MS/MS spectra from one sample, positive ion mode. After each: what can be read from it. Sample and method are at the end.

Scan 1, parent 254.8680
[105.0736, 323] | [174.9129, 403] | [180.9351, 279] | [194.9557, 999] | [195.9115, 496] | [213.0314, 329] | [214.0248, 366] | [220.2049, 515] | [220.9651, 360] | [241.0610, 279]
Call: Reads as inorganic or metal-containing ion. Estimated probability 0.65. RT 0.5 min.

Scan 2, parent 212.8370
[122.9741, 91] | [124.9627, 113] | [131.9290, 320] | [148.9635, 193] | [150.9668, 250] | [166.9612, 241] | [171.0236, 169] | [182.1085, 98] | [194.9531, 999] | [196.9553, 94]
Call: Reads as inorganic or metal-containing ion. Estimated probability 0.65. RT 0.5 min.

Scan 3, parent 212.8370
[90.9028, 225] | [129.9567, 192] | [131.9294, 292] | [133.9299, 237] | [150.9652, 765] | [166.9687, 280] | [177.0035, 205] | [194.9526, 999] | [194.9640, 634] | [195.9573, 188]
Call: Reads as inorganic or metal-containing ion. Estimated probability 0.65. RT 0.5 min.

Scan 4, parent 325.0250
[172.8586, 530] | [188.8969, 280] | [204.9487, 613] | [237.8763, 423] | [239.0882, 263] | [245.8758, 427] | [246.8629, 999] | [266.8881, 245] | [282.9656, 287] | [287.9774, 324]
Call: Reads as inorganic or metal-containing ion. Estimated probability 0.65. RT 0.6 min.

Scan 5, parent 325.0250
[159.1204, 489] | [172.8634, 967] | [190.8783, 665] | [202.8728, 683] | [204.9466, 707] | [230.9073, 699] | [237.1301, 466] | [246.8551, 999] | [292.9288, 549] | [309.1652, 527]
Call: Reads as inorganic or metal-containing ion. Estimated probability 0.65. RT 0.6 min.

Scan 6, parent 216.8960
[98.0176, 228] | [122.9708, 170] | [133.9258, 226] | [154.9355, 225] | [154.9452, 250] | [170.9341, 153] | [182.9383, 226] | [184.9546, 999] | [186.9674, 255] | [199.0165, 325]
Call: Reads as inorganic or metal-containing ion. Estimated probability 0.65. RT 0.6 min.

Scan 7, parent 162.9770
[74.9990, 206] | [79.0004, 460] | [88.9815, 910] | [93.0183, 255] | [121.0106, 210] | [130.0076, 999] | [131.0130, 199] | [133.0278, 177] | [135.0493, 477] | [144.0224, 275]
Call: Unknown. RT 0.6 min.

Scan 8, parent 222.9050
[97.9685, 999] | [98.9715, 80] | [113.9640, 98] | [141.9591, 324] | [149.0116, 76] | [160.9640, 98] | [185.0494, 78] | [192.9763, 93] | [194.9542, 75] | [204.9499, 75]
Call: Reads as inorganic or metal-containing ion. This scan alone may not settle the call. Estimated probability 0.76. RT 0.6 min.

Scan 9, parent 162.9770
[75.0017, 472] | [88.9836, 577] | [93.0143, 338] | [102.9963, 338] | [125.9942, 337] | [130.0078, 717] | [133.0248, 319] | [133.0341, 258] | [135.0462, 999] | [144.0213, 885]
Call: No annotation. RT 0.6 min.

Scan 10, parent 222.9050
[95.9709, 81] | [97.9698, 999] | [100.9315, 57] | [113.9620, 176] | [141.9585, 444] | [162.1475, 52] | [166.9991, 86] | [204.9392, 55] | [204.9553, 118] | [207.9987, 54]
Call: Reads as inorganic or metal-containing ion. Estimated probability 0.65. RT 0.6 min.

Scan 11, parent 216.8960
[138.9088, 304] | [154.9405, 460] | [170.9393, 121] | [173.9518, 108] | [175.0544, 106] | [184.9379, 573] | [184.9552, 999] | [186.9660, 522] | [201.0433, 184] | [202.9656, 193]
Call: Reads as inorganic or metal-containing ion. Estimated probability 0.65. RT 0.6 min.

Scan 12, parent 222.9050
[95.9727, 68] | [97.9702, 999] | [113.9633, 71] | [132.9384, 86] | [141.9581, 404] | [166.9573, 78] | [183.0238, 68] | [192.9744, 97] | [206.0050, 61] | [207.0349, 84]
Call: Reads as inorganic or metal-containing ion. Estimated probability 0.65. RT 0.6 min.

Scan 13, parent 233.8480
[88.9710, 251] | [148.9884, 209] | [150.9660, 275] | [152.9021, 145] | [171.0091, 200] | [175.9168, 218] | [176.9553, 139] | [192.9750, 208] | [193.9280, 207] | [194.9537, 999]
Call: Reads as inorganic or metal-containing ion. Estimated probability 0.65. RT 0.7 min.

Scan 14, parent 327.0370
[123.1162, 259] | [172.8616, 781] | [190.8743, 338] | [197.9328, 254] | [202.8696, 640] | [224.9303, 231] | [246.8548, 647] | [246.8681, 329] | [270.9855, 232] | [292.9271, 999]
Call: Reads as inorganic or metal-containing ion. Estimated probability 0.65. RT 0.7 min.

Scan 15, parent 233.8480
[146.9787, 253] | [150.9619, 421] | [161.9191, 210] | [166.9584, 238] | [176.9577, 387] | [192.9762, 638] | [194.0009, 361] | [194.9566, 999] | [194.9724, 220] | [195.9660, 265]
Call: Reads as inorganic or metal-containing ion. Estimated probability 0.65. RT 0.7 min.

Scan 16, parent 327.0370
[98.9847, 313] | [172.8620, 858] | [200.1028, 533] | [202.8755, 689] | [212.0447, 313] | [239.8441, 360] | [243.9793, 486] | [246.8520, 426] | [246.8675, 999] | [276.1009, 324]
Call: Reads as inorganic or metal-containing ion. Estimated probability 0.65. RT 0.7 min.

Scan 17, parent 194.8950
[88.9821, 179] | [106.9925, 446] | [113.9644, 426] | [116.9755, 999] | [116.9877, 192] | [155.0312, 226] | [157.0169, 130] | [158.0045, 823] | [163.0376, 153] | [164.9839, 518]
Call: Not annotated. RT 0.7 min.

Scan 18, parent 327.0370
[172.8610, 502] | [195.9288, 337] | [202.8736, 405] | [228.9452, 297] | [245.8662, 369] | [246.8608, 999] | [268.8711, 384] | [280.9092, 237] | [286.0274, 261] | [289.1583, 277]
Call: Reads as inorganic or metal-containing ion. Estimated probability 0.65. RT 0.7 min.

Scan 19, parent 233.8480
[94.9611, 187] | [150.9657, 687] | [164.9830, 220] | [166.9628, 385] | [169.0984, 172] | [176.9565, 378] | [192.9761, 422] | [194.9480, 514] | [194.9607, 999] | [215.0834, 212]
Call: Best ion formula, uncertain: C4BrCl2NNa+. This scan alone may not settle the call. Some main peaks are unassigned, so the spectrum may be mixed. RT 0.7 min.

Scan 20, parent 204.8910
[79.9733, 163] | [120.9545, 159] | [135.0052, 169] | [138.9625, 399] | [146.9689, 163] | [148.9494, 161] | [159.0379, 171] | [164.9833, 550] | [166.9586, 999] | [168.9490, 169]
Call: Reads as inorganic or metal-containing ion. Estimated probability 0.65. RT 0.7 min.

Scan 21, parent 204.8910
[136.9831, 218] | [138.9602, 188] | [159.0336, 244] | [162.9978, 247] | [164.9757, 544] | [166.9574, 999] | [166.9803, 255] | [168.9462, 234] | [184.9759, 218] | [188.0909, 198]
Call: Reads as inorganic or metal-containing ion. Estimated probability 0.65. RT 0.7 min.

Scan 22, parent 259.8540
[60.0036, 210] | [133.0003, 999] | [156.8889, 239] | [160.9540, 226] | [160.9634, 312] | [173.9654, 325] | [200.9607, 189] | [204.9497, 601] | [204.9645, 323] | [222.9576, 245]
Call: Reads as inorganic or metal-containing ion. Estimated probability 0.65. RT 0.7 min.

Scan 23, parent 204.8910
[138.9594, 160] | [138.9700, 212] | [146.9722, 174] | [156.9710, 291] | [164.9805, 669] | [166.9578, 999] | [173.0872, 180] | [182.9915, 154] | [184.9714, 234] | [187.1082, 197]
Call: Reads as inorganic or metal-containing ion. Estimated probability 0.65. RT 0.7 min.

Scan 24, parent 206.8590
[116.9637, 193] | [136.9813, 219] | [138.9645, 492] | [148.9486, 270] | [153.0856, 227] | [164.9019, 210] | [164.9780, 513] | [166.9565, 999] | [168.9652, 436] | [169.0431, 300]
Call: Reads as inorganic or metal-containing ion. Estimated probability 0.65. RT 0.7 min.

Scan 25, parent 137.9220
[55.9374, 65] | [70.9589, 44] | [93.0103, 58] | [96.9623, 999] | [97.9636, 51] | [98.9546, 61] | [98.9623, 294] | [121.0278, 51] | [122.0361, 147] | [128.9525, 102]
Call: Reads as inorganic or metal-containing ion. Estimated probability 0.80. RT 0.7 min.

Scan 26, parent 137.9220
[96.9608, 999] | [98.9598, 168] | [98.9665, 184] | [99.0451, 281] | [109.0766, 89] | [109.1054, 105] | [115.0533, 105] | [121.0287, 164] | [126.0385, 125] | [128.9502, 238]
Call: Reads as inorganic or metal-containing ion. Estimated probability 0.65. RT 0.7 min.

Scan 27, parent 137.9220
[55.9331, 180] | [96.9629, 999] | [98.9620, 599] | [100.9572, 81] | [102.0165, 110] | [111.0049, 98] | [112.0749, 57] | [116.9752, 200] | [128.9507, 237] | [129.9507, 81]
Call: Reads as inorganic or metal-containing ion. Estimated probability 0.80. RT 0.7 min.

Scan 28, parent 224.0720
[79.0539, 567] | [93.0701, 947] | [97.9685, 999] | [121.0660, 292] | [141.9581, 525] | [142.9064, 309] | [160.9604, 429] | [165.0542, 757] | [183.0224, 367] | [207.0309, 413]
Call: No annotation. RT 0.9 min.

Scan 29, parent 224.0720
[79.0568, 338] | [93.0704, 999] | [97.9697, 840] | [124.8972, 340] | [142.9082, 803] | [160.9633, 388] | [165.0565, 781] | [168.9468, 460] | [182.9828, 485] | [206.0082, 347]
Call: No annotation. RT 0.9 min.

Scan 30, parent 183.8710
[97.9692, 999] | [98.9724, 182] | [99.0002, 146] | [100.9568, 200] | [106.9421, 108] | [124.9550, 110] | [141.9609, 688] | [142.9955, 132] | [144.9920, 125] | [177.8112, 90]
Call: Reads as inorganic or metal-containing ion. Estimated probability 0.80. RT 0.9 min.

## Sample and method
MS platform: Xevo TQ MS
Study design: Pure cultures of the hyperparasitic fungus Lecanicillium psalliotae were grown on different solid substrates (oats, brown rice, white rice, coffee) to compare their metabolite profiles. Runs include blanks and a pooled QC.
Run details: run type: blank
Dataset: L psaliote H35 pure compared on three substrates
Tags: Hyperparasite fungi
